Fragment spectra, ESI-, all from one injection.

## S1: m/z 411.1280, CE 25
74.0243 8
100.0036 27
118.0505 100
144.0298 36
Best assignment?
Likely N6-Threonylcarbamoyladenosine, CC(O)C(NC(=O)Nc1ncnc2c1ncn2C1OC(CO)C(O)C1O)C(=O)O (C15H20N6O8, [M-H]-). Class: Purine nucleosides. Confidence 0.86.
Fragment ions: 74.0243: C2H4NO2- glycinate; 100.0036: C3H2NO3-; 118.0505: C4H8NO3-; 144.0298: C5H6NO4-
Possible structures for C15H20N6O8 [M-H]- (probability): N6-Threonylcarbamoyladenosine, CC(O)C(NC(=O)Nc1ncnc2c1ncn2C1OC(CO)C(O)C1O)C(=O)O (86%); other (14%)

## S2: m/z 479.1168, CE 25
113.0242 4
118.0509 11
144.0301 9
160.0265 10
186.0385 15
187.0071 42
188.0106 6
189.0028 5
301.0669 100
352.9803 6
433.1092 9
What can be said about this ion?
Tentative composition C16H20N6NaO10-. Another ion of the same compound would help confirm this. Confidence 0.80.
Fragment ions: 113.0242: C5H5O3-; 118.0509: C4H8NO3-; 433.1092: C15H18N6NaO8- (CH2O2 lost)

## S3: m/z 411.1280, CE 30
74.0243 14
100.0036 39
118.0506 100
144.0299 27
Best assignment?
Likely N6-Threonylcarbamoyladenosine, CC(O)C(NC(=O)Nc1ncnc2c1ncn2C1OC(CO)C(O)C1O)C(=O)O (C15H20N6O8, [M-H]-). Class: Purine nucleosides. Confidence 0.86.
Fragment ions: 74.0243: C2H4NO2- glycinate; 100.0036: C3H2NO3-; 118.0506: C4H8NO3-; 144.0299: C5H6NO4-
Possible structures for C15H20N6O8 [M-H]- (probability): N6-Threonylcarbamoyladenosine, CC(O)C(NC(=O)Nc1ncnc2c1ncn2C1OC(CO)C(O)C1O)C(=O)O (86%); other (14%)

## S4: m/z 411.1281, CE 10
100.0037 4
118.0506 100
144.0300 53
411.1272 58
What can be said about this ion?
Likely N6-Threonylcarbamoyladenosine, CC(O)C(NC(=O)Nc1ncnc2c1ncn2C1OC(CO)C(O)C1O)C(=O)O (C15H20N6O8, [M-H]-). Confidence 0.85.
Fragment ions: 100.0037: C3H2NO3-; 118.0506: C4H8NO3-; 144.0300: C5H6NO4-; 411.1272: C15H19N6O8- precursor
Possible structures for C15H20N6O8 [M-H]- (probability): N6-Threonylcarbamoyladenosine, CC(O)C(NC(=O)Nc1ncnc2c1ncn2C1OC(CO)C(O)C1O)C(=O)O (85%); other (15%)

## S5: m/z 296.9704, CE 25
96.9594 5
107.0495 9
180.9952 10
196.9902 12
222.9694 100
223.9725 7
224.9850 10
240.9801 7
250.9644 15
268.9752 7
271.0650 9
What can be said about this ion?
Reads as inorganic or metal-containing ion. This scan alone may not settle the call. Confidence 0.78.

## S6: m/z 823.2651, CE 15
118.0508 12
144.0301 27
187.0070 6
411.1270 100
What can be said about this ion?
Tentative composition C30H39N12O16-. Another ion of the same compound would help confirm this. Confidence 0.84.
Fragment ions: 118.0508: C4H8NO3-; 144.0301: C5H6NO4-

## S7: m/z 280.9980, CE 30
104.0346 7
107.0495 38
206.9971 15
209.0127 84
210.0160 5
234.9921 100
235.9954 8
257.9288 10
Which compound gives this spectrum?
Tentative composition C8H9O9S-. Confidence 0.50.
Fragment ions: 107.0495: C7H7O- (CH2O8S lost); 206.9971: C6H7O6S- (C2H2O3 lost); 209.0127: C6H9O6S- (C2O3 lost); 234.9921: C7H7O7S- (CH2O2 lost)

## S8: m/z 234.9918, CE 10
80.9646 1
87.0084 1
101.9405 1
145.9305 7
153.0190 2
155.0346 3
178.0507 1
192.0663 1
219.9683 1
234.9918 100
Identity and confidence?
Neutral losses: SO3 to 155.0346. Small ions: 87.0084 C3H3O3-.

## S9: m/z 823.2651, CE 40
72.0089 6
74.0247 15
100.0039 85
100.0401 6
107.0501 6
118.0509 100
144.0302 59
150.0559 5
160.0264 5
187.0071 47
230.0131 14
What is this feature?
Likely N6-Threonylcarbamoyladenosine, CC(O)C(NC(=O)Nc1ncnc2c1ncn2C1OC(CO)C(O)C1O)C(=O)O (C15H20N6O8, [2M-H]-). Another ion of the same compound would help confirm this. Confidence 0.80.
Fragment ions: 72.0089: C2H2NO2-; 74.0247: C2H4NO2- glycinate; 100.0039: C3H2NO3-; 100.0401: C4H6NO2-; 107.0501: C7H7O-; 118.0509: C4H8NO3-; 144.0302: C5H6NO4-; 150.0559: C8H8NO2-

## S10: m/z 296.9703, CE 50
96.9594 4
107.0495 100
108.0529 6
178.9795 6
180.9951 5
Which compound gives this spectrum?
Reads as inorganic or metal-containing ion. This scan alone may not settle the call. Confidence 0.78.

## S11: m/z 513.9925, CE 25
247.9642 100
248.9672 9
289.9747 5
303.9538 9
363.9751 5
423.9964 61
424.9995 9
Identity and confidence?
Reads as inorganic or metal-containing ion. Confidence 0.80.

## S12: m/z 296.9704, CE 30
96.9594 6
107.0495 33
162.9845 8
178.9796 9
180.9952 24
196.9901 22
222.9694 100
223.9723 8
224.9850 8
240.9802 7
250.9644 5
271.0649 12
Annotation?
Reads as inorganic or metal-containing ion. This scan alone may not settle the call. Confidence 0.78.

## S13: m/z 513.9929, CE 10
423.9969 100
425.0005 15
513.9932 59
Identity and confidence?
Reads as inorganic or metal-containing ion. This scan alone may not settle the call. Confidence 0.78.

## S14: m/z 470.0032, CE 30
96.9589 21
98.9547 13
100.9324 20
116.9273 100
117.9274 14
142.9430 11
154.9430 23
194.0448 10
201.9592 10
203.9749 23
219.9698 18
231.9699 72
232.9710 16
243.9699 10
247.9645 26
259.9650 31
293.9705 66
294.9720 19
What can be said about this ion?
Reads as inorganic or metal-containing ion. Confidence 0.80.

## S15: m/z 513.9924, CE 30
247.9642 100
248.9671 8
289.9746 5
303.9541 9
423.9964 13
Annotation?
Reads as inorganic or metal-containing ion. Confidence 0.80.

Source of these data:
Source given for the study: Homo sapiens
Dataset: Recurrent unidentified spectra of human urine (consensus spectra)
